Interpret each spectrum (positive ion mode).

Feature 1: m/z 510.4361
strong (>30%): 89.060 133.086
medium (5-30%): 57.034 [C3H5O+] 57.070 [C4H9+] 59.050 [C3H7O+] 71.086 [C5H11+] 177.112 227.200 [C14H27O2+] 255.232 [C16H31O2+] 283.174 [C12H27O7+]
What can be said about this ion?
Ion C27H60NO7+, likely [M+NH4]+ of C27H56O7; structure open. Likely class: Organooxygen compounds. A better scan would help confirm this. (p = 0.90). Observed at 487 s.
Ranked candidates for C27H56O7 [M+NH4]+: CCCCCCCCCCCCCCCOCCOCCOCCOCCOCCOCCO, p=0.41 | other, p=0.59

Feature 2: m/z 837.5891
strong (>30%): 67.055 [C5H7+] 81.070 [C6H9+] 87.044 [C4H7O2+] 89.060 [C4H9O2+] 91.054 [C7H7+] 93.070 [C7H9+] 95.085 [C7H11+] 107.086 [C8H11+] 121.101 [C9H13+] 133.086
What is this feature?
Ion formula probably C42H86NaO14+. Another ion of the same compound would help confirm this. (p = 0.65). Observed at 495 s.

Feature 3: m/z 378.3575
strong (>30%): 89.060 151.096 [C6H15O4+]
medium (5-30%): 57.070 [C4H9+] 71.086 [C5H11+] 85.101 [C6H13+] 107.070 [C4H11O3+] 133.086 337.182 355.193 361.330 [C21H45O4+ (loss of NH3)]
What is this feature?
Tentatively 2-[2-(2-pentadecoxyethoxy)ethoxy]ethanol, CCCCCCCCCCCCCCCOCCOCCOCCO or a related isomer (C21H44O4, [M+NH4]+). (p = 0.63). Observed at 491 s.
Ranked candidates for C21H44O4 [M+NH4]+: 2-[2-(2-pentadecoxyethoxy)ethoxy]ethanol, CCCCCCCCCCCCCCCOCCOCCOCCO, p=0.63 | other, p=0.37

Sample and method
Organism: Homo sapiens
Mass spectrometer: Q Exactive
Study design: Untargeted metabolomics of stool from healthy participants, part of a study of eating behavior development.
Method: C18 RP-UHPLC, Q Exactive, positive mode
Clinical group: healthy
Material: stool
Extract: ethanol-water (9:1)
Data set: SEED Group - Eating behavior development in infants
